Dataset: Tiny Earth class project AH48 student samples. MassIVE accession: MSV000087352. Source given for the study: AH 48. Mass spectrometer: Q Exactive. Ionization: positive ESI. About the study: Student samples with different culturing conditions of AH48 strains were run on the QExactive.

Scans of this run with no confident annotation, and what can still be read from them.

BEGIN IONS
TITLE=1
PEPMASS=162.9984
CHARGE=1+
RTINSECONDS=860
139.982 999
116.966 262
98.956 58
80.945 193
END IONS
Likely inorganic or metal-containing ion.

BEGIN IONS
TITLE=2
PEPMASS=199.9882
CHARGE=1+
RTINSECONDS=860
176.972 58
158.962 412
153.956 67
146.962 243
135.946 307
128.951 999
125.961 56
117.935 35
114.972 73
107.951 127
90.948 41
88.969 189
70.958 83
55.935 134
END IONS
Likely inorganic or metal-containing ion.

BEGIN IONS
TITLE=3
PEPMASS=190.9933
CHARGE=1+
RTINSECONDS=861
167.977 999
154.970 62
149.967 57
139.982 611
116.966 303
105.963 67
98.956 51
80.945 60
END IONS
Likely inorganic or metal-containing ion.

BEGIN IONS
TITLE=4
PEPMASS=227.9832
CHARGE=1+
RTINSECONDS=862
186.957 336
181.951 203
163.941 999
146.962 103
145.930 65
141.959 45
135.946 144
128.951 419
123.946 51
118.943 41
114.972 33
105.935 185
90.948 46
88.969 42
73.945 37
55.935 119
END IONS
Likely inorganic or metal-containing ion.

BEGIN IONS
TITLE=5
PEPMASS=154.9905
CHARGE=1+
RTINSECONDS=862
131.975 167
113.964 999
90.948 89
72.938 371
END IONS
Likely inorganic or metal-containing ion.

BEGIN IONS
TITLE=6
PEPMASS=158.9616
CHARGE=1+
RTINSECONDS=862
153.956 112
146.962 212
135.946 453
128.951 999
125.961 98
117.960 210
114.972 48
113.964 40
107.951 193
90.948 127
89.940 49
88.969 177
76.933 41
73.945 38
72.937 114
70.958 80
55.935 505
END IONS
Likely inorganic or metal-containing ion.

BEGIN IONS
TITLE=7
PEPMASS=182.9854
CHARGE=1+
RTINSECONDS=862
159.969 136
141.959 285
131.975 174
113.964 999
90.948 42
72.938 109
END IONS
Likely inorganic or metal-containing ion.

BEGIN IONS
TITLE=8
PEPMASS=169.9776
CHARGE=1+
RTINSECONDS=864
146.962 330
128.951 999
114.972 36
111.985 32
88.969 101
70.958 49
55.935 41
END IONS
Likely inorganic or metal-containing ion.

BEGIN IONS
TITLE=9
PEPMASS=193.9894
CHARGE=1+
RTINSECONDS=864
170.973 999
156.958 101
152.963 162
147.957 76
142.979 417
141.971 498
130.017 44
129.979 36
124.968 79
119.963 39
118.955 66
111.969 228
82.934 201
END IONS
Likely inorganic or metal-containing ion.

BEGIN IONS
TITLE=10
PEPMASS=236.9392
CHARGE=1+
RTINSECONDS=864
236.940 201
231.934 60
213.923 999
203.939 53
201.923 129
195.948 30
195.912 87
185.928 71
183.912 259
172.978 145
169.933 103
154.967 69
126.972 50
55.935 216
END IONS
Likely inorganic or metal-containing ion.

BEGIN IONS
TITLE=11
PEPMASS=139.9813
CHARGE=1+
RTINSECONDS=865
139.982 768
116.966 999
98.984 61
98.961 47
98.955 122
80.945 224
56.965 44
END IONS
Likely inorganic or metal-containing ion. A better scan would help confirm this.

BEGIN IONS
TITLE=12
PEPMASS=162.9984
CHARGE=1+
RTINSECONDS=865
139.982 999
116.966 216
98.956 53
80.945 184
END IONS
Likely inorganic or metal-containing ion.

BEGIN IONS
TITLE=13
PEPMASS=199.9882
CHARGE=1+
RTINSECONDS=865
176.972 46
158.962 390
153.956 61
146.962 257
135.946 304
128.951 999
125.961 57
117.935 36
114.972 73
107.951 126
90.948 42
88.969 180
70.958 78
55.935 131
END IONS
Likely inorganic or metal-containing ion.

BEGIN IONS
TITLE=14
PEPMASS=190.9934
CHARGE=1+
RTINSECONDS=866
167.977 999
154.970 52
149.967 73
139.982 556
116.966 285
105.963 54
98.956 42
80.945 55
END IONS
Likely inorganic or metal-containing ion.

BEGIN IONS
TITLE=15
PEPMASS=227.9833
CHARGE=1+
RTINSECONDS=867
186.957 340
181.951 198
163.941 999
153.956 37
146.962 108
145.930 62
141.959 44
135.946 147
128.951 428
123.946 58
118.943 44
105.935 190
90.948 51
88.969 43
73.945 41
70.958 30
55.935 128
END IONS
Likely inorganic or metal-containing ion.

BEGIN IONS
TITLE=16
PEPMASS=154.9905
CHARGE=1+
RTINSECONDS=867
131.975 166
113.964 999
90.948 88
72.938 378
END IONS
Likely inorganic or metal-containing ion.
